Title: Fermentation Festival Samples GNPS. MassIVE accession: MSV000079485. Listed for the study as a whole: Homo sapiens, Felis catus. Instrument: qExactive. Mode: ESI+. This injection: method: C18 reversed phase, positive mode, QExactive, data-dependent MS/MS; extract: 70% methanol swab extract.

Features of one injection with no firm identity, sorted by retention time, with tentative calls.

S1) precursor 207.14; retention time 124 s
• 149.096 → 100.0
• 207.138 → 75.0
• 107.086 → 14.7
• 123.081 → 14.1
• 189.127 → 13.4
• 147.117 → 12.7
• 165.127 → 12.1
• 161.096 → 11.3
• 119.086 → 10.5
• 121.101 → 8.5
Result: Low-mass fragments fit 123.081 C8H11O+, 119.086 C9H11+, 107.086 C8H11+.

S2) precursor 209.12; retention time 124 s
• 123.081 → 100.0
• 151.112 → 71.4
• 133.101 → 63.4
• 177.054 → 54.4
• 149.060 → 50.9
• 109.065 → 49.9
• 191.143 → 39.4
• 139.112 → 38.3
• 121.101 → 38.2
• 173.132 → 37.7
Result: Unassigned.

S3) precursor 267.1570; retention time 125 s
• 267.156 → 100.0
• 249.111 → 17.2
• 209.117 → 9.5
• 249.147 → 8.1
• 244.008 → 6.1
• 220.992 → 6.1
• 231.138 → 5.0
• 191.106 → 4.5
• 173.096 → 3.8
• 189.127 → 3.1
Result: Unknown.

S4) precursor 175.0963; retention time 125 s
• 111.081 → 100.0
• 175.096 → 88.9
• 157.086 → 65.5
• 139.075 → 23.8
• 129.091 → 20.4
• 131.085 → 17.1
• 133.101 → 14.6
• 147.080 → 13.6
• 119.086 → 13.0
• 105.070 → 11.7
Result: Low-mass fragments fit 157.086 C8H13O3+, 129.091 C7H13O2+, 111.081 C7H11O+. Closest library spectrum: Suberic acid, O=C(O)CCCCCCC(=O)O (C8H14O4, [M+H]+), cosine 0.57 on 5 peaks; too weak to name it.

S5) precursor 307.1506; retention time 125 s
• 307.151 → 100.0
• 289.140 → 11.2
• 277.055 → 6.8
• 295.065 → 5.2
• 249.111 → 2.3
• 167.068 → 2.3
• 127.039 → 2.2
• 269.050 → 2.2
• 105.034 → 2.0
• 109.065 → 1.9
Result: Low-mass fragments fit 127.039 C6H7O3+, 109.065 C7H9O+.

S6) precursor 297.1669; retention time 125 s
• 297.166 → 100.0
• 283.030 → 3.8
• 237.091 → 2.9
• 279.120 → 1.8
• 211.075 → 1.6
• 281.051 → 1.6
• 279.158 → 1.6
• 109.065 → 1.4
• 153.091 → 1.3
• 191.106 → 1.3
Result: No annotation.

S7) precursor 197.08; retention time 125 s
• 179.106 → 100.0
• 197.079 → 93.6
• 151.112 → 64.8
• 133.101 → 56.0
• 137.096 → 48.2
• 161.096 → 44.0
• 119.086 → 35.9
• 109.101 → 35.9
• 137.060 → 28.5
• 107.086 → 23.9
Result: Low-mass fragments fit 137.096 C9H13O+, 137.060 C8H9O2+, 119.086 C9H11+, 109.101 C8H13+, 107.086 C8H11+.

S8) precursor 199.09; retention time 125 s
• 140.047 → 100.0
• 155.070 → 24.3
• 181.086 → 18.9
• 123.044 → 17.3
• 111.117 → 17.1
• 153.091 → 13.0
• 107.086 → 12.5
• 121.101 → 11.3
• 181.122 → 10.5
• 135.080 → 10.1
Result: Low-mass fragments fit 135.080 C9H11O+, 111.117 C8H15+, 107.086 C8H11+.

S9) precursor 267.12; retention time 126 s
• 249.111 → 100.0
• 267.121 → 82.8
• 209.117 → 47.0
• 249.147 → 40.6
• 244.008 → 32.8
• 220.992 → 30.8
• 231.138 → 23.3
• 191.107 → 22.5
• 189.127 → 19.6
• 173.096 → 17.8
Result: Unknown.

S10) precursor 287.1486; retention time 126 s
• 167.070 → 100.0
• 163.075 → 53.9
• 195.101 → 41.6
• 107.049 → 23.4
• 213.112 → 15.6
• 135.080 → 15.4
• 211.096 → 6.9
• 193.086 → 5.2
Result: Low-mass fragments fit 135.080 C9H11O+, 107.049 C7H7O+.

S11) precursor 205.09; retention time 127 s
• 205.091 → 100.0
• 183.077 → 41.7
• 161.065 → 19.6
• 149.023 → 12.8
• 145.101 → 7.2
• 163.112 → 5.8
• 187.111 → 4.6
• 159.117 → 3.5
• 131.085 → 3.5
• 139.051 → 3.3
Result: Low-mass fragments fit 159.117 C12H15+, 145.101 C11H13+, 131.085 C10H11+.

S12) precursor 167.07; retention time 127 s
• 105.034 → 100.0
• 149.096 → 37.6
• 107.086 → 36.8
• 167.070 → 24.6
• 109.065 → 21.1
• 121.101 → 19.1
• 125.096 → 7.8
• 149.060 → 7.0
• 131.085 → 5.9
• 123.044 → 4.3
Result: Low-mass fragments fit 109.065 C7H9O+, 107.086 C8H11+.

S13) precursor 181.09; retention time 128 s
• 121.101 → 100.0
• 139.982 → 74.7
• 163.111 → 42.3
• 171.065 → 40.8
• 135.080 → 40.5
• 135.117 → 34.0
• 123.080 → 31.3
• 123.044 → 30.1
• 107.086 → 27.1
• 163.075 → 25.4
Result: Low-mass fragments fit 135.117 C10H15+.

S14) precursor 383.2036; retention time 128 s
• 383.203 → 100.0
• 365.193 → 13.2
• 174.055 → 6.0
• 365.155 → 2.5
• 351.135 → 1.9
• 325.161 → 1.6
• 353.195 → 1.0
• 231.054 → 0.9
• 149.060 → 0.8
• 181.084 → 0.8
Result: No confident match or formula.

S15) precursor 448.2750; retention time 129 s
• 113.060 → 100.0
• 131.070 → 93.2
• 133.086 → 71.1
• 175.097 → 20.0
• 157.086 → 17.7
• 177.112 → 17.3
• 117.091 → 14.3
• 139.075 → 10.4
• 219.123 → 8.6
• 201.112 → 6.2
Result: Low-mass fragments fit 157.086 C8H13O3+, 133.086 C6H13O3+, 131.070 C6H11O3+, 117.091 C6H13O2+, 113.060 C6H9O2+. Possible markers: 133.086 (polyethylene glycol unit).

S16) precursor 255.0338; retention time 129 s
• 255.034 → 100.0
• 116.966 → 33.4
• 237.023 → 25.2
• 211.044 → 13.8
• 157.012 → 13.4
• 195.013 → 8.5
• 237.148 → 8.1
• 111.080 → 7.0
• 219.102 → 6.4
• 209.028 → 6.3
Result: No confident match or formula.

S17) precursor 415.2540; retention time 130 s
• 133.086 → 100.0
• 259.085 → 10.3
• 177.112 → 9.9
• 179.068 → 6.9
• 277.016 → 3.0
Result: Low-mass fragments fit 133.086 C6H13O3+. Possible markers: 133.086 (polyethylene glycol unit).

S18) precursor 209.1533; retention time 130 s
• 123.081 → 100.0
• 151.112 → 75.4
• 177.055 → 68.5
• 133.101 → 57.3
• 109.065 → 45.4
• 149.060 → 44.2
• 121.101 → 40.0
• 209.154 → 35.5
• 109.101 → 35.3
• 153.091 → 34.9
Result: Low-mass fragments fit 151.112 C10H15O+, 133.101 C10H13+, 123.081 C8H11O+, 109.101 C8H13+, 109.065 C7H9O+.

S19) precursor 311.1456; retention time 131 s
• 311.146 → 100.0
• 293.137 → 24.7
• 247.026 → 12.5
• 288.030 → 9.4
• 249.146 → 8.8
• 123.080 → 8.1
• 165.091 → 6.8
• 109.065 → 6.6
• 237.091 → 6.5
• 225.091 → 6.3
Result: Low-mass fragments fit 123.080 C8H11O+, 109.065 C7H9O+.

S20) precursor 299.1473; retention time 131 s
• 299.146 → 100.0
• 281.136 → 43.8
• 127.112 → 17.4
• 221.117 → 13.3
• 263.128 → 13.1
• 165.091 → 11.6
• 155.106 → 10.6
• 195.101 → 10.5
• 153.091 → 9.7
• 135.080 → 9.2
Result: Low-mass fragments fit 127.112 C8H15O+.

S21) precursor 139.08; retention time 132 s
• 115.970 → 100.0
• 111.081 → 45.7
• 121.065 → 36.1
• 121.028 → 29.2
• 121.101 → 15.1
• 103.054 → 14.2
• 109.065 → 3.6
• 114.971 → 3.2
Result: Not annotated.

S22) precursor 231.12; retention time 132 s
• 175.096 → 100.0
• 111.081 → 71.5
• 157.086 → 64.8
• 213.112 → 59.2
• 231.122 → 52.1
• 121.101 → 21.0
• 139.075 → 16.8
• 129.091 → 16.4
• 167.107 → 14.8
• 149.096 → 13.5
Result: Low-mass fragments fit 157.086 C8H13O3+.

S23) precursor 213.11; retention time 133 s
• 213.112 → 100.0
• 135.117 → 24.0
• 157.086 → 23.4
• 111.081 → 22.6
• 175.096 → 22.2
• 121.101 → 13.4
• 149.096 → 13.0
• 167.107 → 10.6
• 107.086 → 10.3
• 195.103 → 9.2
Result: Low-mass fragments fit 157.086 C8H13O3+, 149.096 C10H13O+, 135.117 C10H15+.

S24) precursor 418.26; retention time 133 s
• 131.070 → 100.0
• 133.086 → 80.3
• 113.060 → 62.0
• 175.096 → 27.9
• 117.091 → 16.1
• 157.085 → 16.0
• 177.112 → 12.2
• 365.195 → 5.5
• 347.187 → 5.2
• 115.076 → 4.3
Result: Low-mass fragments fit 157.085 C8H13O3+, 133.086 C6H13O3+, 131.070 C6H11O3+, 117.091 C6H13O2+, 113.060 C6H9O2+. Possible markers: 133.086 (polyethylene glycol unit).

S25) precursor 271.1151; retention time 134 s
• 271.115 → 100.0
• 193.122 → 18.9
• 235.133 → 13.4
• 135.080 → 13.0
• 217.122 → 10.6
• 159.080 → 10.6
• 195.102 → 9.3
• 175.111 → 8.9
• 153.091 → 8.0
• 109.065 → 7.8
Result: Low-mass fragments fit 135.080 C9H11O+, 109.065 C7H9O+.

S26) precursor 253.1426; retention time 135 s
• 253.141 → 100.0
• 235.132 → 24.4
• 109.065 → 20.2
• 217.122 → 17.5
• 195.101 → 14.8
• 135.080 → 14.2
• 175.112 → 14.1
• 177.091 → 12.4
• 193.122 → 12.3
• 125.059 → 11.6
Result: Low-mass fragments fit 135.080 C9H11O+, 125.059 C7H9O2+, 109.065 C7H9O+.

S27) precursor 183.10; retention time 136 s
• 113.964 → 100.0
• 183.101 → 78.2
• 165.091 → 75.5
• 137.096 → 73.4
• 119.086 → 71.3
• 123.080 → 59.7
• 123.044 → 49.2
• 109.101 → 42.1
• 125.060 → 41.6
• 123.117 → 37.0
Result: Low-mass fragments fit 137.096 C9H13O+, 125.060 C7H9O2+, 123.117 C9H15+, 123.080 C8H11O+, 123.044 C7H7O2+, 119.086 C9H11+, 109.101 C8H13+.

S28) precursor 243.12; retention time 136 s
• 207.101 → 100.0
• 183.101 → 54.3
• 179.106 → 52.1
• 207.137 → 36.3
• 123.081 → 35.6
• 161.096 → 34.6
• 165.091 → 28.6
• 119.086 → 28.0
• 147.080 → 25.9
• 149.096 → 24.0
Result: Low-mass fragments fit 119.086 C9H11+.

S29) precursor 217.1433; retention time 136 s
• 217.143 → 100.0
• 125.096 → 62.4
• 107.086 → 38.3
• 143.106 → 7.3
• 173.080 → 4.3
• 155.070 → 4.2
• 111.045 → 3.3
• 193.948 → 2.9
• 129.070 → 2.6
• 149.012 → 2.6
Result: Low-mass fragments fit 143.106 C8H15O2+, 125.096 C8H13O+. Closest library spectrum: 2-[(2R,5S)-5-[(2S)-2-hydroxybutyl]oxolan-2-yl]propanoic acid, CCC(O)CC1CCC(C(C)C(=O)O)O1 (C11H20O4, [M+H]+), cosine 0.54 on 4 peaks; too weak to name it.

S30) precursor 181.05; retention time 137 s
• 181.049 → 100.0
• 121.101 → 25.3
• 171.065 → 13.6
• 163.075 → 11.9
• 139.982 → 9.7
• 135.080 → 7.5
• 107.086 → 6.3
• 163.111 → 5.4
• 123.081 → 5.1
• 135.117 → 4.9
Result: Unknown.
